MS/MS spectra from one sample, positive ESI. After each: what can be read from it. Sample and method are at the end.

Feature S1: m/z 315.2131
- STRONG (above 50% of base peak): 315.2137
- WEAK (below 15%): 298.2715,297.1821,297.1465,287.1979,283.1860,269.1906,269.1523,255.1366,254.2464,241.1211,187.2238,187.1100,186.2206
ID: Mass differences fit CH4O to 283.1860. tR 8.1 min.

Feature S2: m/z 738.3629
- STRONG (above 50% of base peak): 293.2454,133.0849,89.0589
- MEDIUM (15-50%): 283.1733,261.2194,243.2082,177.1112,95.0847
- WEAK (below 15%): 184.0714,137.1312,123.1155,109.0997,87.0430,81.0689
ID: By mass alone: 137.1312 C10H17+, 133.0849 C6H13O3+, 123.1155 C9H15+, 95.0847 C7H11+, 89.0589 C4H9O2+, 87.0430 C4H7O2+, 81.0689 C6H9+. Commonly read as 133.0849 (polyethylene glycol unit), 89.0589 (polyethylene glycol unit), though other structures fit. Candidate ion formulas, none certain: C32H56N3O16+ (93% of fragment height). tR 9.9 min.

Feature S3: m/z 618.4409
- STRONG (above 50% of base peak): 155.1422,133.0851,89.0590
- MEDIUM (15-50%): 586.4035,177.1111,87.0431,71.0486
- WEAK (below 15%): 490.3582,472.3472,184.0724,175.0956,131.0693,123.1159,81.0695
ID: By mass alone: 155.1422 C10H19O+, 133.0851 C6H13O3+, 131.0693 C6H11O3+, 123.1159 C9H15+, 89.0590 C4H9O2+, 87.0431 C4H7O2+, 81.0695 C6H9+, 71.0486 C4H7O+. Commonly read as 133.0851 (polyethylene glycol unit), 89.0590 (polyethylene glycol unit), though other structures fit. tR 8.4 min.

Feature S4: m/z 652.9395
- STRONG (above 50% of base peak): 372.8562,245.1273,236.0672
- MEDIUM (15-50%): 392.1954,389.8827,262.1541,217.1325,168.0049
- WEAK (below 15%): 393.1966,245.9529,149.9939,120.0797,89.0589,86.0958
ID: By mass alone: 120.0797 C8H10N+, 89.0589 C4H9O2+, 86.0958 C5H12N+. tR 6.8 min.

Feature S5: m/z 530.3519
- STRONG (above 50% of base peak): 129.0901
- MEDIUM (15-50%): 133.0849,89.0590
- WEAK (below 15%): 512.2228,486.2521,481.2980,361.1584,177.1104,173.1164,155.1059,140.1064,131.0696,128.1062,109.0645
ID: Likely formula C24H48O11 ([M+NH4]+, ion C24H52NO11+). Estimated probability 0.90. tR 6.1 min.
Assigned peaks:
- 89.0590 C4H9O2+
- 129.0901 C7H13O2+
- 133.0849 C6H13O3+
- 155.1059 C9H15O2+
- 173.1164 C9H17O3+
- 177.1104 C8H17O4+

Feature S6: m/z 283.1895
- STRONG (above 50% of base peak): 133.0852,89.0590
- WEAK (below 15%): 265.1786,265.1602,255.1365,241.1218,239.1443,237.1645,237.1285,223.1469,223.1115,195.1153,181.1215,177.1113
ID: Ion formula C16H27O4+; adduct and structure open. This scan alone may not settle the call. Estimated probability 0.96. tR 8.3 min.
Assigned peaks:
- 181.1215 C11H17O2+
- 195.1153 C15H15+ (CH12O4 lost)
- 265.1786 C16H25O3+ (H2O lost)

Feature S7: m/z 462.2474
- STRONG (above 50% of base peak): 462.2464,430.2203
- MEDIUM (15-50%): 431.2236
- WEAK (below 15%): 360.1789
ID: Best ion formula, uncertain: C25H36NO7+. This scan alone may not settle the call. Estimated probability 0.80. tR 7.9 min.
Assigned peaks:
- 360.1789 C20H26NO5+
- 430.2203 C24H32NO6+ (CH4O lost)
- 462.2464 precursor

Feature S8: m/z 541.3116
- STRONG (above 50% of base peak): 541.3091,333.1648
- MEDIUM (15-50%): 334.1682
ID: Best ion formula, uncertain: C30H46NaO7+. Estimated probability 0.72. tR 10.4 min.
Assigned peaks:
- 333.1648 C17H26NaO5+
- 541.3091 precursor

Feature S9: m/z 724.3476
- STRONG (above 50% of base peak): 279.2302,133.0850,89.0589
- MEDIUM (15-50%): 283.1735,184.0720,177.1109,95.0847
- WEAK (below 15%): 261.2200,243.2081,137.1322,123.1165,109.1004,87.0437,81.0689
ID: By mass alone: 133.0850 C6H13O3+, 123.1165 C9H15+, 109.1004 C8H13+, 95.0847 C7H11+, 89.0589 C4H9O2+, 87.0437 C4H7O2+, 81.0689 C6H9+. Commonly read as 133.0850 (polyethylene glycol unit), 89.0589 (polyethylene glycol unit), though other structures fit. tR 9.3 min.

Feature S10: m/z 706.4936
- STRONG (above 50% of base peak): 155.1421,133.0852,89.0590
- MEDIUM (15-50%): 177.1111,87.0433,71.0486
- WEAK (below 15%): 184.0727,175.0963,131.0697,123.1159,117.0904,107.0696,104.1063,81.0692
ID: Likely formula C33H68O14 ([M+NH4]+, ion C33H72NO14+). Estimated probability 0.71. tR 8.4 min.
Possible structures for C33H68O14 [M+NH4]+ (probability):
- CCCCCCCOCCOCCOCCOCCOCCOCCOCCOCCOCCOCCOCCOCCOCCO (in silico) (0.20)
- other (0.80)
Assigned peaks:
- 71.0486 C4H7O+
- 81.0692 C6H9+
- 87.0433 C4H7O2+
- 89.0590 C4H9O2+
- 107.0696 C4H11O3+
- 117.0904 C6H13O2+
- 123.1159 C9H15+
- 131.0697 C6H11O3+
- 133.0852 C6H13O3+
- 155.1421 C10H19O+
- 177.1111 C8H17O4+

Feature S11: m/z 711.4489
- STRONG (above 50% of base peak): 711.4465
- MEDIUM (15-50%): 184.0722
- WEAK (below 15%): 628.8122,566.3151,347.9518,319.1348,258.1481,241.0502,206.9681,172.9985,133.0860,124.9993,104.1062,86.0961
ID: By mass alone: 104.1062 C5H14NO+, 86.0961 C5H12N+. Commonly read as 104.1062 (choline), though other structures fit. tR 8.4 min.

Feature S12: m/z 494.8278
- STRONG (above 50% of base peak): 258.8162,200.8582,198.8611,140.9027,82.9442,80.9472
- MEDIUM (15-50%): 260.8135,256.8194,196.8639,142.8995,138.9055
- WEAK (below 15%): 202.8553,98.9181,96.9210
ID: Reads as inorganic or metal-containing ion. Estimated probability 0.80. tR 0.6 min.

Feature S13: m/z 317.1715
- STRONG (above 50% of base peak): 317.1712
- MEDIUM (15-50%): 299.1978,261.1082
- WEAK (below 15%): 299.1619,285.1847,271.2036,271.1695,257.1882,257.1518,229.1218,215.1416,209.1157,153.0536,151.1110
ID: Best ion formula, uncertain: C17H26NaO4+. Estimated probability 0.59. tR 8.7 min.
Assigned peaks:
- 151.1110 C10H15O+
- 153.0536 C8H9O3+
- 209.1157 C12H17O3+
- 215.1416 C15H19O+
- 257.1518 C17H21O2+ (H5NaO2 lost)
- 261.1082 C13H18NaO4+ (C4H8 lost)
- 317.1712 precursor

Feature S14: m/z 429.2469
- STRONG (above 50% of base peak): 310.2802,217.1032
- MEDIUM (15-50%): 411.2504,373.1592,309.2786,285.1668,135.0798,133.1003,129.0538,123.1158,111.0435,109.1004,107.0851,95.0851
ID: Best ion formula, uncertain: C22H37O8+. tR 9.3 min.

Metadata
Source given for the study: environmental samples
Acquired on: LTQ Orbitrap Elite
Study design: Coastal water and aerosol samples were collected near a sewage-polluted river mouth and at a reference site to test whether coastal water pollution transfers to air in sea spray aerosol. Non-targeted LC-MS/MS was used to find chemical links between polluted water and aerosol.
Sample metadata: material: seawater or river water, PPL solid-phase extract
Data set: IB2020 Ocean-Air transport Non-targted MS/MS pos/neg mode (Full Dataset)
